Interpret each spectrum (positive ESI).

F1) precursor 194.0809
50.015 [25%](C4H2+•) 51.023 [33%](C4H3+) 53.039 [15%](C4H5+) 56.965 [25%] 58.065 [18%](C3H8N+) 67.054 [20%](C5H7+) 70.065 [17%](C4H8N+) 79.054 [17%](C6H7+) 81.070 [33%](C6H9+) 81.948 [16%] 84.081 [18%] 93.057 [100%](C6H7N+•) 94.867 [14%] 95.049 [29%](C6H7O+ (loss of C4H5NO2)) 98.060 [26%](C5H8NO+ (loss of C5H4O2)) 107.049 [31%](C7H7O+ (loss of C3H5NO2)) 108.081 [18%](C7H10N+ (loss of C3H2O3)) 118.065 [16%](C8H8N+ (loss of C2H4O3)) 120.044 [28%](C7H6NO+ (loss of C3H6O2)) 135.044 [22%](C8H7O2+ (loss of C2H5NO)) 162.055 [25%](C9H8NO2+ (loss of CH4O)) 191.776 [17%] 194.082 [16%](C10H12NO3+ precursor)
C10H12NO3+; most likely C10H11NO3 as [M+H]+. No structure assigned. (p = 0.83). Eluted at 7.3 min.
Chance of each structure for C10H11NO3 [M+H]+: 0.21 methyl 4-acetamidobenzoate, COC(=O)c1ccc(NC(C)=O)cc1 | 0.79 something else

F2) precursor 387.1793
51.023 [5%](C4H3+) 53.039 [6%](C4H5+) 79.054 [10%](C6H7+) 95.049 [11%](C6H7O+) 103.054 [4%](C8H7+) 105.070 [100%](C8H9+) 106.073 [6%]
Tentatively Cc1ccc(C2OC3COC(c4ccc(C)cc4)OC3C(C(O)CO)O2)cc1 (C22H26O6, [M+H]+). (p = 0.57). Eluted at 10.2 min.
Chance of each structure for C22H26O6 [M+H]+: 0.57 Cc1ccc(C2OC3COC(c4ccc(C)cc4)OC3C(C(O)CO)O2)cc1 | 0.43 something else

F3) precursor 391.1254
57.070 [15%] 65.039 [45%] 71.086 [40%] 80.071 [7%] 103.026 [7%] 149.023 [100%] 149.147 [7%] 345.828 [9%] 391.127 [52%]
Low-mass fragments fit 71.086 C5H11+, 65.039 C5H5+, 57.070 C4H9+. Ranked ion formulas (unconfirmed): C20H20N2NaO5+ (78% of fragment height). Eluted at 8.0 min.

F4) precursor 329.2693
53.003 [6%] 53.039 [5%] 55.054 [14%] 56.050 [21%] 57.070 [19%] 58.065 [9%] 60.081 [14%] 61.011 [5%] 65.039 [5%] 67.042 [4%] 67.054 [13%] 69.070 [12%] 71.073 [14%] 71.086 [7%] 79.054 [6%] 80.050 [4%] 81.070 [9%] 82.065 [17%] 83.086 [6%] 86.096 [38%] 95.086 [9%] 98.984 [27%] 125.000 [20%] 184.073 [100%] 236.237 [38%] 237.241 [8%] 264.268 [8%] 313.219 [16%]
Low-mass fragments fit 95.086 C7H11+, 86.096 C5H12N+, 83.086 C6H11+, 82.065 C5H8N+, 81.070 C6H9+, 79.054 C6H7+, 71.086 C5H11+, 69.070 C5H9+, 67.054 C5H7+, 65.039 C5H5+, 60.081 C3H10N+, 58.065 C3H8N+, 57.070 C4H9+, 56.050 C3H6N+, 55.054 C4H7+. Eluted at 12.3 min.

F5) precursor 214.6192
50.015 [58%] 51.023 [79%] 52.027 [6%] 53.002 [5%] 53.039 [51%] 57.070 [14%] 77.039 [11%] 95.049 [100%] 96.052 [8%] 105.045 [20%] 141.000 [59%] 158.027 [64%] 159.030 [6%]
No confident match or formula. Eluted at 9.5 min.

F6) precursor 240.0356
56.965 [18%] 57.988 [9%] 58.995 [8%](C2H3S+) 63.990 [9%] 70.061 [8%] 74.006 [54%](C2H4NS+) 90.967 [55%](C2H3S2+) 118.962 [100%](C3H3OS2+) 120.012 [16%](C3H6NO2S+) 150.988 [44%](C4H7O2S2+ (loss of C3H7NO2)) 178.119 [9%] 238.203 [9%] 240.036 [13%](C7H14NO4S2+ precursor)
C7H14NO4S2+; most likely C7H13NO4S2 as [M+H]+. No structure assigned. Likely class: Carboxylic acids and derivatives. (p = 0.89). Eluted at 3.5 min.
Chance of each structure for C7H13NO4S2 [M+H]+: 0.13 COC(=O)CCSSCC(N)C(=O)O (in silico) | 0.07 COC(=O)C(S)CSCC(N)C(=O)O (in silico) | 0.05 CC(CSSCC(N)C(=O)O)C(=O)O | 0.75 something else

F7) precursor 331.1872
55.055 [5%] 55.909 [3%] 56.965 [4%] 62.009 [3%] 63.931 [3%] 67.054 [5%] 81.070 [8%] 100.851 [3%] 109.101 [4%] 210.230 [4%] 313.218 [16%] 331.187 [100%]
Ion formula probably C18H28NaO4+. Eluted at 12.2 min.

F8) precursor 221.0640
50.015 [9%](C4H2+•) 51.023 [33%](C4H3+) 52.027 [6%] 53.003 [6%](C3HO+) 53.039 [10%](C4H5+) 56.050 [8%](C3H6N+) 56.965 [62%] 57.070 [6%](C4H9+) 58.065 [7%](C3H8N+) 58.995 [6%] 65.076 [5%] 84.960 [6%] 90.977 [7%] 95.049 [26%] 221.064 [100%](C7H10N4NaO3+ precursor)
C7H10N4NaO3+; most likely C7H10N4O3 as [M+Na]+. No structure assigned. Another ion of the same compound would help confirm this. (p = 0.92). Eluted at 1.6 min.

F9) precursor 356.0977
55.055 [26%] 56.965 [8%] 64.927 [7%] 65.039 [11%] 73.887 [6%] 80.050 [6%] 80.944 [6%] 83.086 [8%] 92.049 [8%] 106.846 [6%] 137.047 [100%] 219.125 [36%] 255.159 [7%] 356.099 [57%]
Ranked ion formulas (unconfirmed): C15H18NO9+ (68% of fragment height); C16H22NO4S2+ (68% of fragment height). Under C15H18NO9+: fragment formulas: 83.086 C6H11+, 65.039 C5H5+, 55.055 C4H7+. Eluted at 6.5 min.

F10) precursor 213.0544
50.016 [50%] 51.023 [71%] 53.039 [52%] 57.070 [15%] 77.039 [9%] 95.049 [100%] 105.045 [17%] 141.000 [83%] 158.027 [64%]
Low-mass fragments fit 105.045 C6H5N2+, 77.039 C6H5+, 57.070 C4H9+, 53.039 C4H5+, 51.023 C4H3+. Eluted at 8.0 min.

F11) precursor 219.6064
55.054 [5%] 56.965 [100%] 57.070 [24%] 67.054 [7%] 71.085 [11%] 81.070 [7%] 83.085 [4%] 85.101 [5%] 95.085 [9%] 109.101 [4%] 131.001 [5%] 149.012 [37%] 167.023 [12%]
No annotation. Eluted at 12.9 min.

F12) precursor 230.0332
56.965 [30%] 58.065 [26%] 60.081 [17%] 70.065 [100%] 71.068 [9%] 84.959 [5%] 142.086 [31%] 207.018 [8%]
Low-mass fragments fit 70.065 C4H8N+, 60.081 C3H10N+, 58.065 C3H8N+. Eluted at 2.3 min.

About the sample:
Source: Homo sapiens
Acquired on: Q Exactive
Clinical group: first episode psychosis
Material: plasma
Dataset: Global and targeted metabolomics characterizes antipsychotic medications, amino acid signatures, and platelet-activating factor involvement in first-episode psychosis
